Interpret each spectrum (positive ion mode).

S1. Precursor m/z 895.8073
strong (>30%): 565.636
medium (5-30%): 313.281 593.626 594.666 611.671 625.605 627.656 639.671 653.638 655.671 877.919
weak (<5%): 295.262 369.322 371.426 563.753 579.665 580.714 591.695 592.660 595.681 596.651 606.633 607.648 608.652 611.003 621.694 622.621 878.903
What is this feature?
Ion formula C59H107O5+; adduct and structure open. This scan alone may not settle the call. Some main peaks are unassigned, so the spectrum may be mixed. RT = 4338 s

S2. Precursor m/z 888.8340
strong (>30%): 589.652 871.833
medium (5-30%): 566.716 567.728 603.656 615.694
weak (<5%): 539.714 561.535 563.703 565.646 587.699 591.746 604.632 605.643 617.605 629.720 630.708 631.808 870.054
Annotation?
Tentative composition C57H110NO5+. This scan alone may not settle the call. (p = 0.72). RT = 4339 s.
Peaks: 871.833 C57H109NO4+•

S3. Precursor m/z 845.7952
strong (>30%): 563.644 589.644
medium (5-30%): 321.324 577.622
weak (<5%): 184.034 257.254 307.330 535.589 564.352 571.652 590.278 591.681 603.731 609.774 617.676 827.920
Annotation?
Tentative composition C55H105O5+. This scan alone may not settle the call. RT = 4340 s

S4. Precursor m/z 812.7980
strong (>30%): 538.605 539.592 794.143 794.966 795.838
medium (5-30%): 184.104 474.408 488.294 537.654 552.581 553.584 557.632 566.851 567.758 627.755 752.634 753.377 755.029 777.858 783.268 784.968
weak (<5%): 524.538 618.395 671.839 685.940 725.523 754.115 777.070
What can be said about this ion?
Tentative composition C51H104NO5+. What was isolated is the M+2 isotope of that ion. RT = 4343 s

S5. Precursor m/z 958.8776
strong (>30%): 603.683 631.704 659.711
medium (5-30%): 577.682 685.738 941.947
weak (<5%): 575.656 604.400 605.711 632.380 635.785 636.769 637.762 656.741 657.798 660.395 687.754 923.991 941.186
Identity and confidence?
Tentative composition C61H116NO6+. This scan alone may not settle the call. RT = 4346 s

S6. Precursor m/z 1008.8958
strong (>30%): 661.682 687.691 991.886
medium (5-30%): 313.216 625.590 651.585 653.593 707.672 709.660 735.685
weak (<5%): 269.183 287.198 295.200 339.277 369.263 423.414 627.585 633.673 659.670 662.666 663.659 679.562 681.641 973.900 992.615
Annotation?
Tentative composition C65H118NO6+. This scan alone may not settle the call. RT = 4346 s

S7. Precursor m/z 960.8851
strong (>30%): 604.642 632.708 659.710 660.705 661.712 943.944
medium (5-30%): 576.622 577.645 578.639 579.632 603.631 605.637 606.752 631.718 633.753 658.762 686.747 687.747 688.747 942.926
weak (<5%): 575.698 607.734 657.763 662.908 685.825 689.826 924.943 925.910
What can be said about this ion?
Tentative composition C61H116NO6+. What was isolated is the M+2 isotope of that ion. RT = 4350 s

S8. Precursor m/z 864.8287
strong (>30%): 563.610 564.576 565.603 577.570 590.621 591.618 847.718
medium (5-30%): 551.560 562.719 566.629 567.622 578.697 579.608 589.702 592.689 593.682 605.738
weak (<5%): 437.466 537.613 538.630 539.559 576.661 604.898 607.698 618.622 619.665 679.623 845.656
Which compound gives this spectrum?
Tentative composition C55H108NO5+. What was isolated is the M+2 isotope of that ion. RT = 4350 s

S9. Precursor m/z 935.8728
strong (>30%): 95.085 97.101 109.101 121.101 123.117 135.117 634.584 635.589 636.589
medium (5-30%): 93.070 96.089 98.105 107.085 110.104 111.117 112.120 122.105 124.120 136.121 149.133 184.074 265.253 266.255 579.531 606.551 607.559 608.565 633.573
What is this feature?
Tentative composition C58H115N2O6+. This ion alone may not settle the call. (p = 0.64). RT = 4351 s.
Peaks: 93.070 C7H9+ | 95.085 C7H11+ | 97.101 C7H13+ | 107.085 C8H11+ | 109.101 C8H13+ | 111.117 C8H15+ | 121.101 C9H13+ | 123.117 C9H15+ | 135.117 C10H15+ | 149.133 C11H17+ | 184.074 C9H12O4+• | 265.253 C18H33O+

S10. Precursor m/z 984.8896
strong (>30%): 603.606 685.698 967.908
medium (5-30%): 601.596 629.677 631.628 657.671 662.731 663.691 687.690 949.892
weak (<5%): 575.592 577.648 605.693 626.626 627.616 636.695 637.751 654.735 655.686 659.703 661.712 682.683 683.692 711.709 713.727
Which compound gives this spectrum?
Tentative composition C63H118NO6+. This scan alone may not settle the call. RT = 4352 s

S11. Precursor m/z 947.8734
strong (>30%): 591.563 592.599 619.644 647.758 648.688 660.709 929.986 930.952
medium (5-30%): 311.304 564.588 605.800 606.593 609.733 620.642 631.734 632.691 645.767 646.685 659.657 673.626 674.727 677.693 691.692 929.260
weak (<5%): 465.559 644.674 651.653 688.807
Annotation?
Tentative composition C59H115N2O6+. This ion alone may not settle the call. RT = 4354 s

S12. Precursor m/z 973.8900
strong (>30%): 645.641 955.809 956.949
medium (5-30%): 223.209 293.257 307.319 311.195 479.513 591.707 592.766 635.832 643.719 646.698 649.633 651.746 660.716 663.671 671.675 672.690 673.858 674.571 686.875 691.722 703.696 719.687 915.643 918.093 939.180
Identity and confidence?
Tentative composition C61H117N2O6+. This ion alone may not settle the call. RT = 4355 s

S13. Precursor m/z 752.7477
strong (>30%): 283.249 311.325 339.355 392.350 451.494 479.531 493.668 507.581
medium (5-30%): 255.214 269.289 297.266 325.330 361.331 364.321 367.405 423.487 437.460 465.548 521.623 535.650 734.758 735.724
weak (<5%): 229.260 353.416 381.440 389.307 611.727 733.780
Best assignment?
Tentative composition C48H98NO4+. This scan alone may not settle the call. RT = 4356 s

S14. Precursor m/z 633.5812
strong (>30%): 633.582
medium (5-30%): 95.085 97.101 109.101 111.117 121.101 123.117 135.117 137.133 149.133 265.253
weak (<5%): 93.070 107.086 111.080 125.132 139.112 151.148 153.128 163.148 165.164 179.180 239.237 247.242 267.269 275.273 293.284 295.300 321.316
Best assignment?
Tentative composition C41H77O4+. (p = 0.81). RT = 4356 s.
Peaks: 93.070 C7H9+ | 95.085 C7H11+ | 97.101 C7H13+ | 107.086 C8H11+ | 109.101 C8H13+ | 111.080 C7H11O+ | 111.117 C8H15+ | 121.101 C9H13+ | 123.117 C9H15+ | 125.132 C9H17+ | 135.117 C10H15+ | 137.133 C10H17+ | 139.112 C9H15O+ | 149.133 C11H17+ | 151.148 C11H19+ | 163.148 C12H19+ | 165.164 C12H21+ | 179.180 C13H23+ | 239.237 C16H31O+ | 247.242 C18H31+ | 265.253 C18H33O+ | 267.269 C18H35O+ | 275.273 C20H35+ | 293.284 C20H37O+ | 295.300 C20H39O+ | 321.316 C22H41O+ | 633.582 C41H77O4+ (precursor)

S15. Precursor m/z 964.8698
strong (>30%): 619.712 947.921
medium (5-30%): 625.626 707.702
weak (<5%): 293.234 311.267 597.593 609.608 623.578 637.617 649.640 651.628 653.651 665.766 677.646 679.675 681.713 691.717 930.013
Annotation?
Tentative composition C63H114NO5+. RT = 4358 s.
Peaks: 619.712 C44H91+ | 625.626 C44H81O+ | 679.675 C48H87O+

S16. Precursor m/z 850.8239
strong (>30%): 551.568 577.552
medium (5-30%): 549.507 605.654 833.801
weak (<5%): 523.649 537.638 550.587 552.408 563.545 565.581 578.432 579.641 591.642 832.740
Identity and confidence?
Tentative composition C54H108NO5+. This scan alone may not settle the call. RT = 4358 s

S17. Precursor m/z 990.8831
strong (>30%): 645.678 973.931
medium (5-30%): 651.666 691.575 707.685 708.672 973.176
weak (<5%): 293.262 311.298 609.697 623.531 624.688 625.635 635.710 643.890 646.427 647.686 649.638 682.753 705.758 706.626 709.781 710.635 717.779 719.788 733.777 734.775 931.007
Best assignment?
Tentative composition C65H116NO5+. This scan alone may not settle the call. (p = 0.72). RT = 4360 s.
Peaks: 651.666 C43H87O3+ | 733.777 C50H101O2+

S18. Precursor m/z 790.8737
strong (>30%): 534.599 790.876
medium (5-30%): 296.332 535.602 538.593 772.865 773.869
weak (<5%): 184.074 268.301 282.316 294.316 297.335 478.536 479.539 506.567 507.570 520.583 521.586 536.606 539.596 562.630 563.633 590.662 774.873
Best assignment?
Tentatively N,N-dioctadecyloctadecan-1-amine oxide, CCCCCCCCCCCCCCCCCC[N+]([O-])(CCCCCCCCCCCCCCCCCC)CCCCCCCCCCCCCCCCCC or a related isomer (C54H111NO, [M+H]+). (p = 0.60). RT = 4360 s.
Peaks: 296.332 C20H42N+ | 506.567 C35H72N+ | 520.583 C36H74N+ | 534.599 C37H76N+ | 538.593 C36H76NO+ | 562.630 C39H80N+ | 772.865 C54H110N+ loss of H2O | 790.876 C54H112NO+ (precursor)
Ranked candidates for C54H111NO [M+H]+: 60% N,N-dioctadecyloctadecan-1-amine oxide, CCCCCCCCCCCCCCCCCC[N+]([O-])(CCCCCCCCCCCCCCCCCC)CCCCCCCCCCCCCCCCCC | 40% not listed

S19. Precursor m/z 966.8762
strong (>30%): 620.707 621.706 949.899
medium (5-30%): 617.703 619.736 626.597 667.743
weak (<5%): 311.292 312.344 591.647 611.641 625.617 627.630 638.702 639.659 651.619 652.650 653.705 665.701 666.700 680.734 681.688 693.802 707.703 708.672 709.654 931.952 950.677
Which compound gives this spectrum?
Tentative composition C63H114NO5+. What was isolated is the M+2 isotope of that ion. RT = 4363 s

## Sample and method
Organism or sample type: Homo sapiens
MS platform: LTQ Orbitrap Velos
Study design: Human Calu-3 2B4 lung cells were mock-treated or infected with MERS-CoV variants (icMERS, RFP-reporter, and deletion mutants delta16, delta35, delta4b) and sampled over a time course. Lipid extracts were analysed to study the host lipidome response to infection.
This injection: material: Calu-3 2B4 cells; method: lipidomics, positive mode; treatment: icMERS-CoV infection; time: 12 hours
Project: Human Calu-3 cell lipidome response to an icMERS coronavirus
